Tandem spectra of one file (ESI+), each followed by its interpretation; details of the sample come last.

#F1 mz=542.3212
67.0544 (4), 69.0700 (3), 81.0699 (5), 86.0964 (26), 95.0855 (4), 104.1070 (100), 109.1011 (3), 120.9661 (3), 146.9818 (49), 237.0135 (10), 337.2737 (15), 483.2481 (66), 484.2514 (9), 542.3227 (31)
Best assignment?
Ion C26H50NNaO7P+, likely [M+Na]+ of C26H50NO7P; structure open. Likely class: Glycerophospholipids. (p = 0.95). Retention 378 s.
Assigned peaks: 81.0699: C6H9+ | 86.0964: C5H12N+ | 95.0855: C7H11+ | 104.1070: C5H14NO+ | 146.9818: C2H5NaO4P+ | 237.0135: C5H11NaO7P+ | 337.2737: C21H37O3+ | 483.2481: C23H41NaO7P+ (loss of C3H9N) | 542.3227: C26H50NNaO7P+ (precursor)

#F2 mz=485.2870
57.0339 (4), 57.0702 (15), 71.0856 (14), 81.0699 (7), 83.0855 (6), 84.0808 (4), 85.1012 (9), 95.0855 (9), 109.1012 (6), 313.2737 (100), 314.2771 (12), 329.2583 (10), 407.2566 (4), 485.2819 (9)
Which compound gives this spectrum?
A weak lead: LPG 16:0, C22H45O9P, [M+H]+. (p = 0.65). Retention 379 s.
Assigned peaks: 57.0702: C4H9+ | 71.0856: C5H11+ | 81.0699: C6H9+ | 83.0855: C6H11+ | 85.1012: C6H13+ | 95.0855: C7H11+ | 109.1012: C8H13+ | 313.2737: C19H37O3+ (loss of C3H9O6P) | 485.2819: C22H46O9P+ (precursor)

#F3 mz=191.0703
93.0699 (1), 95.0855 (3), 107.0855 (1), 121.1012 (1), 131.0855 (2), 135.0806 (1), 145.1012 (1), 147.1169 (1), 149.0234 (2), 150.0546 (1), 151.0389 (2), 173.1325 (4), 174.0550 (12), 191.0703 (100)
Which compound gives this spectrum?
Ion formula probably C11H11O3+. This scan alone may not settle the call. Retention 381 s.

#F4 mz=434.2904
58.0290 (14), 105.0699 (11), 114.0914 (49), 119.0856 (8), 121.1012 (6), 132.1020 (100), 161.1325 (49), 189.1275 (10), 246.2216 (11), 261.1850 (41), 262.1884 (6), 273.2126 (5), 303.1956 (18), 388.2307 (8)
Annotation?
Ion C25H40NO5+, likely [M+H]+ of C25H39NO5; structure open. This scan alone may not settle the call. (p = 0.85). Retention 386 s.
Assigned peaks: 58.0290: C2H4NO+ | 105.0699: C8H9+ | 114.0914: C6H12NO+ | 119.0856: C9H11+ | 132.1020: C6H14NO2+ | 161.1325: C12H17+ | 189.1275: C13H17O+ | 246.2216: C17H28N+ (loss of C8H12O5) | 261.1850: C17H25O2+ (loss of C8H15NO3) | 303.1956: C19H27O3+ (loss of C6H13NO2)

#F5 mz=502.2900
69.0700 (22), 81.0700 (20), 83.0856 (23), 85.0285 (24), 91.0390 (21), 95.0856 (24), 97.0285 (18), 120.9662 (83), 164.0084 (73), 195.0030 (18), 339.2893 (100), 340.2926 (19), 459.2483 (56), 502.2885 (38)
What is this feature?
Ion C23H46NNaO7P+, likely [M+Na]+ of C23H46NO7P; structure open. Likely class: Glycerophospholipids. (p = 0.96). Retention 388 s.
Assigned peaks: 69.0700: C5H9+ | 81.0700: C6H9+ | 83.0856: C6H11+ | 85.0285: C4H5O2+ | 91.0390: C3H7O3+ | 95.0856: C7H11+ | 97.0285: C5H5O2+ | 164.0084: C2H8NNaO4P+ | 195.0030: C3H9NaO6P+ | 339.2893: C21H39O3+ (loss of C2H7NNaO4P) | 459.2483: C21H41NaO7P+ (loss of C2H5N) | 502.2885: C23H46NNaO7P+ (precursor)

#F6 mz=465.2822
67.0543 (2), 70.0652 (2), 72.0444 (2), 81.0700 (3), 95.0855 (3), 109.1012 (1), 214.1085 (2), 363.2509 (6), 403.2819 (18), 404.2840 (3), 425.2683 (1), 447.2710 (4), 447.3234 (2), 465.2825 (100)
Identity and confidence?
Ion C24H42NaO7+, likely [M+Na]+ of C24H42O7; structure open. (p = 0.90). Retention 389 s.
Assigned peaks: 67.0543: C5H7+ | 81.0700: C6H9+ | 95.0855: C7H11+ | 109.1012: C8H13+ | 363.2509: C20H36NaO4+ (loss of C4H6O3) | 403.2819: C23H40NaO4+ (loss of CH2O3) | 447.2710: C24H40NaO6+ (loss of H2O) | 465.2825: C24H42NaO7+ (precursor)

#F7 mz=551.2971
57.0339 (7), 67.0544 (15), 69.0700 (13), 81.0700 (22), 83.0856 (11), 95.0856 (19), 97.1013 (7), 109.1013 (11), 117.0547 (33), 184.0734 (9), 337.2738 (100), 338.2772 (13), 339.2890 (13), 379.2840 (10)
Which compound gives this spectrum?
Ion formula probably C26H48O10P+. Retention 390 s.
Assigned peaks: 57.0339: C3H5O+ | 67.0544: C5H7+ | 69.0700: C5H9+ | 81.0700: C6H9+ | 83.0856: C6H11+ | 95.0856: C7H11+ | 97.1013: C7H13+ | 109.1013: C8H13+ | 117.0547: C5H9O3+ | 337.2738: C21H37O3+ | 339.2890: C21H39O3+ | 379.2840: C23H39O4+ (loss of C3H9O6P)

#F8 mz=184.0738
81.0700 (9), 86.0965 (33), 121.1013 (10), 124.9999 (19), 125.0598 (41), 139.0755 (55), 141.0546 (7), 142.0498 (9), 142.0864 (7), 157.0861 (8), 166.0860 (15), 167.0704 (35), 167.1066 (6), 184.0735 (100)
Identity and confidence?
Ion formula C5H15NO4P+; adduct and structure open. This scan alone may not settle the call. (p = 0.90). Retention 390 s.
Assigned peaks: 86.0965: C5H12N+ (loss of H3PO4) | 124.9999: C2H6O4P+ (loss of C3H9N) | 184.0735: C5H15NO4P+ (precursor)

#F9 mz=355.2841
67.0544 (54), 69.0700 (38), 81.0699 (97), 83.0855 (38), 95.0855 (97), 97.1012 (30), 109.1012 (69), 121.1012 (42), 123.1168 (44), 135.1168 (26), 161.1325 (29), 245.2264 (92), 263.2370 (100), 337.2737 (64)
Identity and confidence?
Ion C21H39O4+, likely [M+H]+ of C21H38O4; structure open. (p = 0.97). Retention 392 s.
Assigned peaks: 67.0544: C5H7+ | 69.0700: C5H9+ | 81.0699: C6H9+ | 83.0855: C6H11+ | 95.0855: C7H11+ | 97.1012: C7H13+ | 109.1012: C8H13+ | 123.1168: C9H15+ | 135.1168: C10H15+ | 161.1325: C12H17+ (loss of C9H22O4) | 245.2264: C18H29+ (loss of C3H10O4) | 263.2370: C18H31O+ (loss of C3H8O3) | 337.2737: C21H37O3+ (loss of H2O)

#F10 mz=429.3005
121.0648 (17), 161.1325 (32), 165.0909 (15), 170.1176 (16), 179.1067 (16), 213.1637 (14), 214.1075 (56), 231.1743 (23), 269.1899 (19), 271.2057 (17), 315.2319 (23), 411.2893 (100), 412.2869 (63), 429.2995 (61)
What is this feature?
Ion C27H41O4+, likely [M+H]+ of C27H40O4; structure open. (p = 0.77). Retention 394 s.
Assigned peaks: 121.0648: C8H9O+ | 161.1325: C12H17+ | 165.0909: C10H13O2+ | 179.1067: C11H15O2+ | 213.1637: C16H21+ | 231.1743: C16H23O+ (loss of C11H18O3) | 269.1899: C19H25O+ (loss of C8H16O3) | 271.2057: C19H27O+ (loss of C8H14O3) | 315.2319: C21H31O2+ (loss of C6H10O2) | 411.2893: C27H39O3+ (loss of H2O) | 429.2995: C27H41O4+ (precursor)

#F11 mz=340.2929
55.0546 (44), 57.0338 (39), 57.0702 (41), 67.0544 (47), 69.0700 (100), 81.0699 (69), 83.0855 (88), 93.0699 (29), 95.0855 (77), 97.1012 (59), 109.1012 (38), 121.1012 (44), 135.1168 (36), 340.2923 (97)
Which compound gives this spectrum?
By mass alone: 135.1168 C10H15+, 109.1012 C8H13+, 97.1012 C7H13+, 95.0855 C7H11+, 93.0699 C7H9+, 83.0855 C6H11+, 81.0699 C6H9+, 69.0700 C5H9+, 67.0544 C5H7+, 57.0702 C4H9+, 57.0338 C3H5O+, 55.0546 C4H7+. Retention 394 s.

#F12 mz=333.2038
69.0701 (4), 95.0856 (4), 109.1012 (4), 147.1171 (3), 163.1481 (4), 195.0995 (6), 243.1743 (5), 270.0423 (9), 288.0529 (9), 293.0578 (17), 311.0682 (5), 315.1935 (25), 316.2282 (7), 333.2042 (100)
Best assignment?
Ion C18H30NaO4+, likely [M+Na]+ of C18H30O4; structure open. (p = 0.83). Retention 395 s.
Assigned peaks: 69.0701: C5H9+ | 95.0856: C7H11+ | 109.1012: C8H13+ | 147.1171: C11H15+ (loss of C7H15NaO4) | 163.1481: C12H19+ (loss of C6H11NaO4) | 195.0995: C9H16NaO3+ (loss of C9H14O) | 243.1743: C17H23O+ (loss of CH7NaO3) | 315.1935: C18H28NaO3+ (loss of H2O) | 333.2042: C18H30NaO4+ (precursor)

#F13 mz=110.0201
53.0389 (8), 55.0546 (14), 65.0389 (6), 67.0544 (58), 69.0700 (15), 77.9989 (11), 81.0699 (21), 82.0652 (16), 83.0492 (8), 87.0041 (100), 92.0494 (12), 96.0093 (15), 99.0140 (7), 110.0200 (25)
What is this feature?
By mass alone: 65.0389 C5H5+. Retention 395 s.

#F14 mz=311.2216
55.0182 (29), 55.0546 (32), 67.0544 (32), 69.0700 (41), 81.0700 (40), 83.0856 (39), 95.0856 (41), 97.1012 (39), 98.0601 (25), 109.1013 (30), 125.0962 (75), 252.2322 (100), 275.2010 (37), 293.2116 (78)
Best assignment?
Ion formula C18H31O4+; adduct and structure open. (p = 1.00). Retention 396 s.
Assigned peaks: 55.0182: C3H3O+ | 55.0546: C4H7+ | 67.0544: C5H7+ | 69.0700: C5H9+ | 81.0700: C6H9+ | 83.0856: C6H11+ | 95.0856: C7H11+ | 97.1012: C7H13+ | 109.1013: C8H13+ | 125.0962: C8H13O+ (loss of C10H18O3) | 275.2010: C18H27O2+ (loss of 2 H2O) | 293.2116: C18H29O3+ (loss of H2O)

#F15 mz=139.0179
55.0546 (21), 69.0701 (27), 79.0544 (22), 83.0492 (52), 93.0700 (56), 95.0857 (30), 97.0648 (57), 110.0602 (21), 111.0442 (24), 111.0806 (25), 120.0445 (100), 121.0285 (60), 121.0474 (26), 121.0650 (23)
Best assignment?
Reads as calcium adduct ion (CaC4H7N2O+). This scan alone may not settle the call. (p = 0.77). Retention 397 s.

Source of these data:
Organism: Alternaria
Instrument: Q Exactive
Sample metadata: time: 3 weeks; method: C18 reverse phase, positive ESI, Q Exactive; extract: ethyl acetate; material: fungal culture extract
Title: Chemical and Genetic Fungal Diversity
